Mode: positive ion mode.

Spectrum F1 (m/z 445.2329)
strong (>30%): 250.1435 [C14H20NO3+ loss of C10H13NO3] 267.1699 [C14H23N2O3+ loss of C10H10O3] 72.0810 [C4H10N+] 137.0596 [C8H9O2+]
medium (5-30%): 445.2330 [C24H33N2O6+ precursor] 179.0702 [C10H11O3+] 89.0597 133.0859 251.1467
weak (<5%): 249.1596 [C14H21N2O2+ loss of C10H12O4] 268.1732
-> [M+H]+ of C24H32N2O6; best candidate, uncertain: JBIR-94, COc1cc(CCC(=O)NCCCCNC(=O)CCc2ccc(O)c(OC)c2)ccc1O. Likely class: Phenols. Estimated probability 0.69. tR 3.4 min.
Structure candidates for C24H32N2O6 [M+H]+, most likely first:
  0.69 JBIR-94, COc1cc(CCC(=O)NCCCCNC(=O)CCc2ccc(O)c(OC)c2)ccc1O
  0.31 something else

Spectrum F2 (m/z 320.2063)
strong (>30%): 148.0755 [C9H10NO+ loss of C6H20O5] 166.0862 [C9H12NO2+ loss of C6H18O4] 194.0810 256.1903 [C14H26NO3+ loss of CH2O2 + H2O] 284.1848 [C15H26NO4+ loss of 2 H2O]
medium (5-30%): 302.1948 [C15H28NO5+ loss of H2O] 273.1591 149.0790 167.0897 142.1589 [C9H20N+ loss of C6H10O6] 238.1799 [C14H24NO2+ loss of CH6O4] 195.0844 146.0810 [C6H12NO3+ loss of C9H18O3] 162.1124 [C7H16NO3+ loss of C8H14O3] 301.1534 274.1620 124.0756 [C7H10NO+ loss of C8H20O5] 118.0862 [C5H12NO2+] 131.0576
weak (<5%): 274.2003 [C14H28NO4+ loss of CH2O2] 176.0703 [C10H10NO2+ loss of C5H20O4]
-> Best ion formula, uncertain: C15H30NO6+. Estimated probability 0.79. tR 3.5 min.

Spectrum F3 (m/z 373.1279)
strong (>30%): 137.0596 [C8H9O2+] 219.0651 [C12H11O4+ loss of C8H10O3] 327.1223 [C19H19O5+ loss of CH2O2] 355.1174 [C20H19O6+ loss of H2O]
medium (5-30%): 337.1064 [C20H17O5+ loss of 2 H2O] 191.0700 [C11H11O3+ loss of C9H10O4] 203.0700 [C12H11O3+ loss of C8H10O4] 285.1115 [C17H17O4+ loss of C3H4O3] 309.1111 [C19H17O4+ loss of CH2O2 + H2O] 373.1273 [C20H21O7+ precursor]
weak (<5%): 148.0755 166.0862 295.0957 [C18H15O4+ loss of C2H6O3]
-> Ion C20H21O7+, likely [M+H]+ of C20H20O7; structure open. Estimated probability 0.86. tR 3.5 min.

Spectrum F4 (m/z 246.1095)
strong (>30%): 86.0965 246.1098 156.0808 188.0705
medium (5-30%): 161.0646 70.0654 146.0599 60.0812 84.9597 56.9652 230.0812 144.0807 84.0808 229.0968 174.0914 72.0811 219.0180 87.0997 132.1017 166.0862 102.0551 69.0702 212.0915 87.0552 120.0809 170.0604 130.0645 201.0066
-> By mass alone: 132.1017 C6H14NO2+, 120.0809 C8H10N+, 102.0551 C4H8NO2+, 87.0552 C3H7N2O+, 86.0965 C5H12N+, 84.0808 C5H10N+, 72.0811 C4H10N+, 70.0654 C4H8N+, 69.0702 C5H9+, 60.0812 C3H10N+. Often a marker: 70.0654 (proline immonium); isomers are possible. tR 1.4 min.

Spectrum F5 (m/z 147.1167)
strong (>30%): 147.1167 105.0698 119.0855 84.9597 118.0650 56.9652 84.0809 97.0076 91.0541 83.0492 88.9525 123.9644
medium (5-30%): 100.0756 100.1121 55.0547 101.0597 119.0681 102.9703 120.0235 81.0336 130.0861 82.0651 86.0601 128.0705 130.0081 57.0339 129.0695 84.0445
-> Precursor loses C2H4 to 119.0855, C3H6 to 105.0698, C4H8 to 91.0541. By mass alone: 119.0855 C9H11+, 105.0698 C8H9+, 91.0541 C7H7+, 55.0547 C4H7+. Often a marker: 91.0541 (benzyl or tropylium); isomers are possible. tR 3.5 min.

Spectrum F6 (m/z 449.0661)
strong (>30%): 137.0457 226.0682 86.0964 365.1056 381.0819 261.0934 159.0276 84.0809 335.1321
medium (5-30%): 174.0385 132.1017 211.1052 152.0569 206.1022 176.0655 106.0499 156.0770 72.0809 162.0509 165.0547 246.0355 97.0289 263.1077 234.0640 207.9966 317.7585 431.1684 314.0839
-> By mass alone: 137.0457 C5H5N4O+, 132.1017 C6H14NO2+, 106.0499 C3H8NO3+, 97.0289 C5H5O2+, 86.0964 C5H12N+, 84.0809 C5H10N+, 72.0809 C4H10N+. Often a marker: 86.0964 (leucine or isoleucine immonium), 84.0809 (lysine or pipecolate immonium); isomers are possible. tR 0.3 min.

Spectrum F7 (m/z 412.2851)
strong (>30%): 72.0810 [C4H10N+] 199.1480 [C15H19+] 81.0700 [C6H9+] 161.1325 [C12H17+] 76.0395 [C2H6NO2+] 70.0654 [C4H8N+] 412.2815 [C26H38NO3+ precursor] 89.0597 159.1168 [C12H15+] 337.2525 [C24H33O+ loss of C2H5NO2] 319.2416 [C24H31+ loss of C2H7NO3] 95.0854 [C7H11+] 86.0965 [C5H12N+] 93.0699 [C7H9+] 177.0545 [C10H9O3+]
medium (5-30%): 133.1011 145.1013 [C11H13+] 213.1636 [C16H21+ loss of C10H17NO3] 107.0855 [C8H11+] 357.2526 147.1169 [C11H15+] 105.0700 [C8H9+] 158.0811 [C7H12NO3+] 119.0855 [C9H11+] 121.1011 340.2267 [C22H30NO2+ loss of C4H8O] 67.0544 [C5H7+] 173.1325 [C13H17+]
-> Ion C26H38NO3+, likely [M+H-2H2O]+ of C26H41NO5; structure open. Likely class: Steroids and steroid derivatives. Estimated probability 0.86. tR 3.6 min.

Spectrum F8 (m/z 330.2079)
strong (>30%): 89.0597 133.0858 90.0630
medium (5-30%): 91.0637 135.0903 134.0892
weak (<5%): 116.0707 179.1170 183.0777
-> By mass alone: 89.0597 C4H9O2+. Often a marker: 89.0597 (polyethylene glycol unit); isomers are possible. tR 2.1 min.

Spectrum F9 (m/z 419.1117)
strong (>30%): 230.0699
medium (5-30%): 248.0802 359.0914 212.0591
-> Formula candidates: C16H23N2O9S+ (score 0.64, explains 92%). The first would be C16H22N2O9S as [M+H]+. Assuming C16H23N2O9S+: fragment formulas: 359.0914 C14H19N2O7S+, 230.0699 C6H16NO6S+, 212.0591 C6H14NO5S+. Precursor loses C2H4O2 to 359.0914. tR 0.7 min.

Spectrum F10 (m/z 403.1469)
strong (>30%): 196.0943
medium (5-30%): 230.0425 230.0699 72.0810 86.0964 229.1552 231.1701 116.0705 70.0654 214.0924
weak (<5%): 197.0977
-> Formula candidates: C13H28N2O10P+ (score 0.16, explains 87%); C18H24N2NaO7+ (score 0.09, explains 88%). By mass alone: 116.0705 C5H10NO2+, 86.0964 C5H12N+, 72.0810 C4H10N+, 70.0654 C4H8N+. tR 0.7 min.

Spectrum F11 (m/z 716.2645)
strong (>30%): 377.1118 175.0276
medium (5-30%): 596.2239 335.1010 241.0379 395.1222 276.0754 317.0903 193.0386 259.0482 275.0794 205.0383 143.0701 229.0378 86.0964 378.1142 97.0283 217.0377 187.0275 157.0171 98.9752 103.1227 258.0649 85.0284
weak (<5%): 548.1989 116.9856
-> Formula candidates: C25H52NO18P2+ (score 0.10, explains 100%). By mass alone: 143.0701 C7H11O3+, 103.1227 C5H15N2+, 97.0283 C5H5O2+, 86.0964 C5H12N+, 85.0284 C4H5O2+. tR 0.5 min.

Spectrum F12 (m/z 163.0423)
strong (>30%): 61.0110 [C2H5S+ loss of C4H6O3] 75.0265 [C3H7S+ loss of C3H4O3]
medium (5-30%): 84.9597 97.0284 [C5H5O2+ loss of CH6OS] 145.0316 [C6H9O2S+ loss of H2O] 146.0600 56.9652 136.0757 69.0337 [C4H5O+ loss of C2H6O2S] 103.0212 [C4H7OS+ loss of C2H4O2] 102.9703 118.0651
weak (<5%): 139.9819 145.0757
-> [M+H]+ of C6H10O3S; best candidate, uncertain: 5-methylsulfanyl-3-oxopentanoic acid, CSCCC(=O)CC(=O)O. Estimated probability 0.51. tR 1.0 min.
Structure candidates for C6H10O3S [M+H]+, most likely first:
  0.51 5-methylsulfanyl-3-oxopentanoic acid, CSCCC(=O)CC(=O)O
  0.49 something else

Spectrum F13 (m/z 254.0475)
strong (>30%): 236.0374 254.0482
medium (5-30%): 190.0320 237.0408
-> Formula candidates: C11H12NO4S+ (score 0.86, explains 47%). The first would be C11H11NO4S as [M+H]+. Assuming C11H12NO4S+: fragments: 236.0374 C11H10NO3S+, 190.0320 C10H8NOS+. Precursor loses H2O to 236.0374, CH2O2 + H2O to 190.0320. tR 2.7 min.

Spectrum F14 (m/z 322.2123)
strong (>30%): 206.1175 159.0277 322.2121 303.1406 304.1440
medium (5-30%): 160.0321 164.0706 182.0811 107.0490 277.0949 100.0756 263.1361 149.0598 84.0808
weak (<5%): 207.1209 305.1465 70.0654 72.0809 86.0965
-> Ion C17H28N3O3+, likely [M+H]+ of C17H27N3O3; structure open. tR 1.1 min.

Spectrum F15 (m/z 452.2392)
strong (>30%): 146.0811 [C6H12NO3+] 259.1649 [C12H23N2O4+ loss of C10H11NO3] 100.0756 [C5H10NO+] 86.0965 [C5H12N+]
medium (5-30%): 120.0806 [C8H10N+] 70.0654 [C4H8N+] 89.0597 [C4H9O2+] 287.1601 [C13H23N2O5+ loss of C9H11NO2] 241.1545 [C12H21N2O3+] 84.0809 [C5H10N+]
weak (<5%): 213.1597 [C11H21N2O2+]
-> Ion C22H34N3O7+, likely [M+H]+ of C22H33N3O7; structure open. Estimated probability 0.89. tR 3.0 min.

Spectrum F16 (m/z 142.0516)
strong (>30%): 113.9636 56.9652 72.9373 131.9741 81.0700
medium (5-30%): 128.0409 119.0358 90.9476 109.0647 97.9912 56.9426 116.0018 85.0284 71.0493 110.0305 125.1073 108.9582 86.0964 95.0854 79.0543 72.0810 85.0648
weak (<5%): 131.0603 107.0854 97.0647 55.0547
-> By mass alone: 85.0284 C4H5O2+, 79.0543 C6H7+, 71.0493 C4H7O+. tR 0.7 min.

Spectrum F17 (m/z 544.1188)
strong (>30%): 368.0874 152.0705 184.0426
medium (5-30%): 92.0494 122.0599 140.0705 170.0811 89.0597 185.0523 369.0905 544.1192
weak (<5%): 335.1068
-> Precursor loses C6H8O6 to 368.0874. By mass alone: 170.0811 C8H12NO3+, 152.0705 C8H10NO2+, 140.0705 C7H10NO2+, 122.0599 C7H8NO+, 92.0494 C6H6N+, 89.0597 C4H9O2+. tR 3.0 min.

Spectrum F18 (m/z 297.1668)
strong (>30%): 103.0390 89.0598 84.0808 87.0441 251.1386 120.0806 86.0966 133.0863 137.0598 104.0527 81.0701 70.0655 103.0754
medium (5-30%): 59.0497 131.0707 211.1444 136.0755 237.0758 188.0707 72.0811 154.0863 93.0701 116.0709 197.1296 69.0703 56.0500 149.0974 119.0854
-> By mass alone: 136.0755 C8H10NO+, 131.0707 C6H11O3+, 120.0806 C8H10N+, 119.0854 C9H11+, 116.0709 C5H10NO2+, 103.0754 C5H11O2+, 103.0390 C4H7O3+, 93.0701 C7H9+, 89.0598 C4H9O2+, 87.0441 C4H7O2+, 86.0966 C5H12N+, 84.0808 C5H10N+, 81.0701 C6H9+, 72.0811 C4H10N+, 70.0655 C4H8N+, 69.0703 C5H9+, 59.0497 C3H7O+, 56.0500 C3H6N+. Often a marker: 136.0755 (tyrosine immonium), 120.0806 (phenylalanine immonium), 89.0598 (polyethylene glycol unit); isomers are possible. tR 2.6 min.

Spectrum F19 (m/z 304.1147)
strong (>30%): 144.1019 [C7H14NO2+ loss of C7H5NaO3] 304.1144 [C14H19NNaO5+ precursor]
medium (5-30%): 84.0808 [C5H10N+] 145.1054 273.1228 164.0705 [C9H10NO2+ loss of C5H9NaO3] 86.0965 [C5H12N+] 159.0917 110.0712 98.0963 [C6H12N+] 122.0601 [C7H8NO+ loss of C7H11NaO4] 269.1743 287.1388 238.9998 88.0393 [C3H6NO2+] 285.1218
weak (<5%): 255.1126 72.0809 [C4H10N+] 70.0654 [C4H8N+] 195.0915
-> Best ion formula, uncertain: C14H19NNaO5+. Estimated probability 0.80. tR 2.3 min.

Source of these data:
Species: Homo sapiens
MS platform: Q Exactive
Study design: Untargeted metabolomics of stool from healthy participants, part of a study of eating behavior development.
Run details: method: C18 RP-UHPLC, Q Exactive, positive mode; clinical group: healthy; material: stool; extract: ethanol-water (9:1)
Title: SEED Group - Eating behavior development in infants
Keywords: Metabolomics
MassIVE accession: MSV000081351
